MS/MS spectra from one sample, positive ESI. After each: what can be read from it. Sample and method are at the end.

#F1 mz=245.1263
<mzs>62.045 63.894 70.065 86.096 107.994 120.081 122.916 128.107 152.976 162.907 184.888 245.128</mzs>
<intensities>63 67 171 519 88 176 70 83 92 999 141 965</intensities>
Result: Fragments with one fitting formula: 120.081 C8H10N+, 86.096 C5H12N+, 70.065 C4H8N+. Commonly read as 120.081 (phenylalanine immonium), 86.096 (leucine or isoleucine immonium), 70.065 (proline immonium), though other structures fit. RT = 8.3 min

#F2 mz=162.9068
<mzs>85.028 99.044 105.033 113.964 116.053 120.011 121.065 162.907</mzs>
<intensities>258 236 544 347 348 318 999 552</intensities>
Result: No annotation. RT = 8.4 min

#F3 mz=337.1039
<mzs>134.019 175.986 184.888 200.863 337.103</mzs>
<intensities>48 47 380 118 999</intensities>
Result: Ion formula C18H18NaO5+; adduct and structure open. Another ion of the same compound would help confirm this. RT = 8.4 min

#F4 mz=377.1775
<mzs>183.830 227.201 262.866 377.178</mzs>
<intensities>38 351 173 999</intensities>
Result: Tentative composition C15H30NaO9+. Another ion of the same compound would help confirm this. Confidence 0.83. RT = 8.4 min

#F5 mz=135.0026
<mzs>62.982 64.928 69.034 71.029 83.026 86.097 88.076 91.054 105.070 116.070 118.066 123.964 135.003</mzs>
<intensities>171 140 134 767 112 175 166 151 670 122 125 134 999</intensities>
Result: Likely inorganic or metal-containing ion. A better scan would help confirm this. Confidence 0.78. RT = 8.4 min

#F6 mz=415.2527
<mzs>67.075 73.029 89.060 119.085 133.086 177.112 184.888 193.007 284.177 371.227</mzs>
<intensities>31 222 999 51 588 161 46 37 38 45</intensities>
<annotation>"" "C3H5O2+" "C4H9O2+ (piece *CCOCCO)" "C9H11+" "C6H13O3+ (piece *CCOCCOCCO)" "C8H17O4+ (piece *CCOCCOCCOCCO)" "" "" "" "C16H35O9+ (C2H4O lost)"</annotation>
Result: Likely Nonaethylene glycol, OCCOCCOCCOCCOCCOCCOCCOCCOCCO (C18H38O10, [M+H]+). A better scan would help confirm this. Confidence 0.85. RT = 8.4 min.
Structure candidates for C18H38O10 [M+H]+, most likely first: 85% Nonaethylene glycol, OCCOCCOCCOCCOCCOCCOCCOCCOCCO; 15% other

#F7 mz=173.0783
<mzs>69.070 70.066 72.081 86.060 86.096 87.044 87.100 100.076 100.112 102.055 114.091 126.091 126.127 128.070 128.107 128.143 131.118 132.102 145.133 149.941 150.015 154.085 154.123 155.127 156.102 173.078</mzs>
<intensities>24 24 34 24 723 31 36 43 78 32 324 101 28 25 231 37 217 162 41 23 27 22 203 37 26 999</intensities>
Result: No confident match or formula. RT = 8.4 min

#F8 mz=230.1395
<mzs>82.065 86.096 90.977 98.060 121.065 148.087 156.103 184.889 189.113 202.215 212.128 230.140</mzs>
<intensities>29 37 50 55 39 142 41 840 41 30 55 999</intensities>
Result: Tentative composition C11H20NO4+. This spectrum alone may not be enough to confirm it. RT = 8.4 min

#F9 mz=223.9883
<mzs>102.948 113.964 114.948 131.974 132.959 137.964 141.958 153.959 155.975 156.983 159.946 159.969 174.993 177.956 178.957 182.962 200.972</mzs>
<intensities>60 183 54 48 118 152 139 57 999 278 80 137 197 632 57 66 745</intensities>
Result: Likely inorganic or metal-containing ion. Confidence 0.80. RT = 8.4 min

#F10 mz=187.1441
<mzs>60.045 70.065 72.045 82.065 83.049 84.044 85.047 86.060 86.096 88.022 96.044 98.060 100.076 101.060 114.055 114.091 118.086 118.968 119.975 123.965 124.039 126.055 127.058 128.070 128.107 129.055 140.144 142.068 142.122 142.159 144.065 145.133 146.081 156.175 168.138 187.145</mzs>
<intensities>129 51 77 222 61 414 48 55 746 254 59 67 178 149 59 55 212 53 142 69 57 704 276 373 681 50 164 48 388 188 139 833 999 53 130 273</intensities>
<annotation>"C2H6NO+" "C4H8N+" "C3H6NO+" "C5H8N+" "C5H7O+" "C4H6NO+" "" "C4H8NO+" "C5H12N+" "" "C5H6NO+ (C4H13NO lost)" "C5H8NO+ (C4H11NO lost)" "C5H10NO+ (C4H9NO lost)" "C5H9O2+ (C4H10N2 lost)" "C5H8NO2+ (C4H11N lost)" "C6H12NO+ (C3H7NO lost)" "C5H12NO2+ (C4H7N lost)" "" "" "" "" "" "" "C6H10NO2+ (C3H9N lost)" "C7H14NO+ (C2H5NO lost)" "" "" "" "C8H16NO+ (CH3NO lost)" "" "" "C7H17N2O+ (C2H2O lost)" "" "" "" "C9H19N2O2+ (precursor)"</annotation>
Result: C9H19N2O2+; most likely C9H18N2O2 as [M+H]+. No structure assigned. Confidence 0.94. RT = 8.5 min.
Structure candidates for C9H18N2O2 [M+H]+, most likely first: 23% N-(5-acetamidopentyl)acetamide, CC(=O)NCCCCCNC(C)=O; 77% other

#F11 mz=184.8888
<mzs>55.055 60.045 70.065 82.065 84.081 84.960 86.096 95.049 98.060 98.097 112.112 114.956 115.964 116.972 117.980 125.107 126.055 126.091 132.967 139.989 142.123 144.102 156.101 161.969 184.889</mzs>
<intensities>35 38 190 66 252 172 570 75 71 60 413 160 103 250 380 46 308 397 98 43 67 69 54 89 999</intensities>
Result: Unknown. RT = 8.5 min

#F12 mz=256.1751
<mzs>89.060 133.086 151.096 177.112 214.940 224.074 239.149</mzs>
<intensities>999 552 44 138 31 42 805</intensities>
<annotation>"C4H9O2+" "C6H13O3+" "C6H15O4+" "C8H17O4+ (C2H9NO2 lost)" "" "" "C10H23O6+ (NH3 lost)"</annotation>
Result: Likely pentaethylene glycol, OCCOCCOCCOCCOCCO or a close isomer (C10H22O6, [M+NH4]+). Class: Organooxygen compounds. Confidence 0.75. RT = 8.5 min.
Structure candidates for C10H22O6 [M+NH4]+, most likely first: 46% pentaethylene glycol, OCCOCCOCCOCCOCCO; 54% other

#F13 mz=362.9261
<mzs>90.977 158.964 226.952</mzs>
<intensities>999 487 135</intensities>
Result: Probably not a sample metabolite as such: salt cluster ion, C5H5O10Na6+. Confidence 0.94. RT = 8.5 min

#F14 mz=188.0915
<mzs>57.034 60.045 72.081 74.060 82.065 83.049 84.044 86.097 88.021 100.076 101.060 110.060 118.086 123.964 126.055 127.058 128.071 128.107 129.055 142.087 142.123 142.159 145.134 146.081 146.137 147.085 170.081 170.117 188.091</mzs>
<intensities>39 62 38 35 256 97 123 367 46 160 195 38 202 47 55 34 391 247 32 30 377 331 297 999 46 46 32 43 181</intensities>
<annotation>"" "C2H6NO+" "" "" "C5H8N+" "C5H7O+" "C4H6NO+" "C5H12N+" "" "C5H10NO+ (C3H4O3 lost)" "C5H9O2+ (C3H5NO2 lost)" "" "C5H12NO2+ (C3H2O2 lost)" "" "C6H8NO2+ (C2H6O2 lost)" "" "C6H10NO2+ (C2H4O2 lost)" "" "" "" "" "" "" "C6H12NO3+ (C2H2O lost)" "" "" "" "" "C8H14NO4+ (precursor)"</annotation>
Result: C8H14NO4+; most likely C8H13NO4 as [M+H]+. No structure assigned. Confidence 0.77. RT = 8.5 min

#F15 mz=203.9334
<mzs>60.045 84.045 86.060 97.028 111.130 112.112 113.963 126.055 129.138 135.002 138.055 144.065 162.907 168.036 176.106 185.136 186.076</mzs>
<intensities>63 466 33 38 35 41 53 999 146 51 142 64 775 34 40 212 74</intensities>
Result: No confident match or formula. RT = 8.5 min

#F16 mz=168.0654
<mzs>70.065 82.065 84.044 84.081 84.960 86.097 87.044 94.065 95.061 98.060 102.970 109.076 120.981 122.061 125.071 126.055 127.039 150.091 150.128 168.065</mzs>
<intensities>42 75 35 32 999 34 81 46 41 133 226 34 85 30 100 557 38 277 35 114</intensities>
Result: Ion formula C8H10NO3+; adduct and structure open. Some main peaks are unassigned, so the spectrum may be mixed. RT = 8.6 min

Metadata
Acquired on: Q Exactive
Study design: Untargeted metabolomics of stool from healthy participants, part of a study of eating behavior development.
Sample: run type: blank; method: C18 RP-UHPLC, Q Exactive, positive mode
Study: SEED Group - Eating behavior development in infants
Keywords: Metabolomics
